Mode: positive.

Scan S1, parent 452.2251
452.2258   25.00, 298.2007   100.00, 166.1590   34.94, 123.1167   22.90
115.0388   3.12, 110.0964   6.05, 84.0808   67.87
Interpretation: [M+Na]+ of C21H35NO8; best candidate, uncertain: COC(=O)CCC(=O)OCCN1C(C)(C)CC(OC(=O)CCC(=O)OC)CC1(C)C. Eluted at 145 s.
Structure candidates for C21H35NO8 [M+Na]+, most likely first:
0.52 COC(=O)CCC(=O)OCCN1C(C)(C)CC(OC(=O)CCC(=O)OC)CC1(C)C
0.48 other
Peak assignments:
84.0808 = C5H10N+
110.0964 = C7H12N+
123.1167 = C9H15+
166.1590 = C11H20N+
298.2007 = C16H28NO4+
452.2258 = C21H35NNaO8+ precursor

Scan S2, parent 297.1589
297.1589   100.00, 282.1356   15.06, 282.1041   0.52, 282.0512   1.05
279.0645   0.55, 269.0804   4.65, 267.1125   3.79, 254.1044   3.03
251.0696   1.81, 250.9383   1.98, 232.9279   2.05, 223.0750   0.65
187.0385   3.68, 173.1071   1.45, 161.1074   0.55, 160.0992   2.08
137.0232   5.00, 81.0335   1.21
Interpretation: Low-mass fragments fit 173.1071 C11H13N2+, 81.0335 C5H5O+. No formula scored well. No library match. Eluted at 151 s.

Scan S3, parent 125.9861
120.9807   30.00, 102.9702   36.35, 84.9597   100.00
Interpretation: Reads as calcium adduct ion (CaC3H4NO2+). Eluted at 142 s.

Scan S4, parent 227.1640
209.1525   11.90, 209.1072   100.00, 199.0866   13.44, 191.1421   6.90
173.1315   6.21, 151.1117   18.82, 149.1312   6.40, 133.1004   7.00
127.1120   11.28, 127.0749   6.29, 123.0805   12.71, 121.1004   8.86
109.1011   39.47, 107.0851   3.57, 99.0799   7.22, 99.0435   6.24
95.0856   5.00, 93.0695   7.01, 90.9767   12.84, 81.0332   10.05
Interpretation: Ion formula C13H23O3+; adduct and structure open. A better scan would help confirm this. Eluted at 141 s.

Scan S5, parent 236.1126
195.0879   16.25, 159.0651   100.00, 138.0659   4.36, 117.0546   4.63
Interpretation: Likely triacetin, CC(=O)OCC(COC(C)=O)OC(C)=O (C9H14O6, [M+NH4]+). Eluted at 142 s.
Structure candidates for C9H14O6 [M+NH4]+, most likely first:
0.88 triacetin, CC(=O)OCC(COC(C)=O)OC(C)=O
0.12 other
Peak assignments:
117.0546 = C5H9O3+
159.0651 = C7H11O4+

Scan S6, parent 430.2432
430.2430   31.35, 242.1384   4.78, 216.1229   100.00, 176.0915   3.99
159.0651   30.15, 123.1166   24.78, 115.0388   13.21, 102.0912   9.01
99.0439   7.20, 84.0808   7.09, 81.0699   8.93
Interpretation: Likely COC(=O)CCC(=O)OCCN1C(C)(C)CC(OC(=O)CCC(=O)OC)CC1(C)C (C21H35NO8, [M+H]+). Class: Carboxylic acids and derivatives. Eluted at 145 s.
Structure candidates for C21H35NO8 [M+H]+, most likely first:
0.78 COC(=O)CCC(=O)OCCN1C(C)(C)CC(OC(=O)CCC(=O)OC)CC1(C)C
0.22 other
Peak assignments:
81.0699 = C6H9+
84.0808 = C5H10N+ tetrahydropyridinium (piperidine type)
99.0439 = C5H7O2+
102.0912 = C5H12NO+
115.0388 = C5H7O3+ from *C(=O)CCC(=O)OC
123.1166 = C9H15+
159.0651 = C7H11O4+ from *CCOC(=O)CCC(=O)OC
216.1229 = C10H18NO4+
242.1384 = C12H20NO4+
430.2430 = C21H36NO8+ precursor

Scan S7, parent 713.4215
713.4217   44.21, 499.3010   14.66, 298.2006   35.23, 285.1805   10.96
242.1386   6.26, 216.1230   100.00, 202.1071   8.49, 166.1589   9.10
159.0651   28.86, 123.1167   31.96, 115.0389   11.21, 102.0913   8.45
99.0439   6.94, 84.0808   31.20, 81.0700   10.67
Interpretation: Best ion formula, uncertain: C36H61N2O12+. Eluted at 147 s.
Peak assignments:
81.0700 = C6H9+
84.0808 = C5H10N+
99.0439 = C5H7O2+
102.0913 = C5H12NO+
115.0389 = C5H7O3+
123.1167 = C9H15+
159.0651 = C7H11O4+
166.1589 = C11H20N+
202.1071 = C9H16NO4+
216.1230 = C10H18NO4+
242.1386 = C12H20NO4+
285.1805 = C14H25N2O4+
298.2006 = C16H28NO4+
499.3010 = C25H43N2O8+
713.4217 = C36H61N2O12+ precursor

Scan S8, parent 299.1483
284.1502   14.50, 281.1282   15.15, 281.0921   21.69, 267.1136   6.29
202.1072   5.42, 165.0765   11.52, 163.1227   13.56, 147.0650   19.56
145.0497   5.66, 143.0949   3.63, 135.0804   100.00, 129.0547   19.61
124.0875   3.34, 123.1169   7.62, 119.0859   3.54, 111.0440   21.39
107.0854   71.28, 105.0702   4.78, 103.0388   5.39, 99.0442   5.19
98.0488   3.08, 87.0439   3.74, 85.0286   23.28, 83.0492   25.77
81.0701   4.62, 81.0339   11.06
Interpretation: Low-mass fragments fit 163.1227 C10H15N2+, 135.0804 C9H11O+, 129.0547 C6H9O3+, 123.1169 C9H15+, 111.0440 C6H7O2+, 107.0854 C8H11+, 103.0388 C4H7O3+, 99.0442 C5H7O2+, 85.0286 C4H5O2+, 83.0492 C5H7O+, 81.0339 C5H5O+. Tentative formulas, best first: C15H23O6+, score 0.40. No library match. Eluted at 147 s.

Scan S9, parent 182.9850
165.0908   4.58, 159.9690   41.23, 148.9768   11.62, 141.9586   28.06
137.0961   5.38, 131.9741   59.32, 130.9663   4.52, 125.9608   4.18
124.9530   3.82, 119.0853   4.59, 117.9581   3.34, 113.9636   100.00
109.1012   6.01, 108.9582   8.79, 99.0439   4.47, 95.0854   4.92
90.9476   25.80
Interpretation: Reads as iron adduct ion (FeC5H7N2O2+). A better scan would help confirm this. Eluted at 141 s.

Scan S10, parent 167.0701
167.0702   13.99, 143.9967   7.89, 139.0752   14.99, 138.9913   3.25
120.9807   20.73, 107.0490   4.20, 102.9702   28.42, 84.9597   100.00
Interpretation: Ion formula C9H11O3+; adduct and structure open. A better scan would help confirm this. Some main peaks are unassigned, so the spectrum may be mixed. Eluted at 149 s.

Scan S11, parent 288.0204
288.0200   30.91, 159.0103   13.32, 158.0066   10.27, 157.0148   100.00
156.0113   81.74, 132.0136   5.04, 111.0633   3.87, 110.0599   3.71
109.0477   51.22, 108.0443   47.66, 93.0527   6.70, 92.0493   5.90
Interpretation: [M+H]+ of C10H10ClN3O3S; best candidate, uncertain: Cc1onc(NS(=O)(=O)c2ccc(N)cc2)c1Cl. Eluted at 135 s.
Structure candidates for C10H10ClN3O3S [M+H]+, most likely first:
0.65 Cc1onc(NS(=O)(=O)c2ccc(N)cc2)c1Cl
0.35 other
Peak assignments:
92.0493 = C6H6N+
108.0443 = C6H6NO+
156.0113 = C6H6NO2S+
159.0103 = C6H7O3S+
288.0200 = C10H11ClN3O3S+ precursor

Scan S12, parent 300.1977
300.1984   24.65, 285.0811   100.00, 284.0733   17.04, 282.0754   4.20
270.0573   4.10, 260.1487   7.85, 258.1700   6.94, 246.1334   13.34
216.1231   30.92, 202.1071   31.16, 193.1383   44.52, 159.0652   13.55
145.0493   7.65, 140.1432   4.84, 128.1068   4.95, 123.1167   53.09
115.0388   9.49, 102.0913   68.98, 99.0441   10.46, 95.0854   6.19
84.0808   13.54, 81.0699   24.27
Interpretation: Low-mass fragments fit 123.1167 C9H15+, 102.0913 C5H12NO+, 99.0441 C5H7O2+, 95.0854 C7H11+, 84.0808 C5H10N+, 81.0699 C6H9+. No formula scored well. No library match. Eluted at 134 s.

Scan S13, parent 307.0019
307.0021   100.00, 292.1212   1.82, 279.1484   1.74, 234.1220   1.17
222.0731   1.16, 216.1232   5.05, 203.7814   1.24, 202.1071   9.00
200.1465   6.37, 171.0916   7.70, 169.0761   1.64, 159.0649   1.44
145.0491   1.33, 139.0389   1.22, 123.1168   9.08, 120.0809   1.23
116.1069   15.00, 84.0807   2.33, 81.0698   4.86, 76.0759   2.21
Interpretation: Ion formula C10H9ClN4NaO2S+; adduct and structure open. This ion alone may not settle the call. Eluted at 141 s.

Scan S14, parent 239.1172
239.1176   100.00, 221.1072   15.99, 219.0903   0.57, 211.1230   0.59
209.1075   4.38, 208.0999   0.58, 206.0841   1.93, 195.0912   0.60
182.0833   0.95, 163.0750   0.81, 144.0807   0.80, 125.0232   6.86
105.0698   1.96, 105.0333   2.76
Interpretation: Likely formula C15H14N2O ([M+H]+, ion C15H15N2O+). Eluted at 141 s.
Peak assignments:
105.0333 = C7H5O+
105.0698 = C8H9+
144.0807 = C10H10N+
206.0841 = C14H10N2+•
209.1075 = C14H13N2+
221.1072 = C15H13N2+
239.1176 = C15H15N2O+ precursor

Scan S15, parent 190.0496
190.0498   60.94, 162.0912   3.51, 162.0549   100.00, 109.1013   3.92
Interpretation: Likely formula C10H7NO3 ([M+H]+, ion C10H8NO3+). Eluted at 149 s.
Structure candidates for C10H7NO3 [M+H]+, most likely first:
0.50 Kynurenic acid, O=C(O)c1cc(=O)c2ccccc2[nH]1
0.05 8-hydroxy-2-quinolinecarboxylic acid, O=C(O)c1ccc2cccc(O)c2n1
0.45 other
Peak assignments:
162.0549 = C9H8NO2+
190.0498 = C10H8NO3+ precursor

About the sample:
Species: Homo sapiens
Mass spectrometer: Q Exactive
Sample: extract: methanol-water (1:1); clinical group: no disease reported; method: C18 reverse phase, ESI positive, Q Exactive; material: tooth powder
Study: phase2 1000 teeth
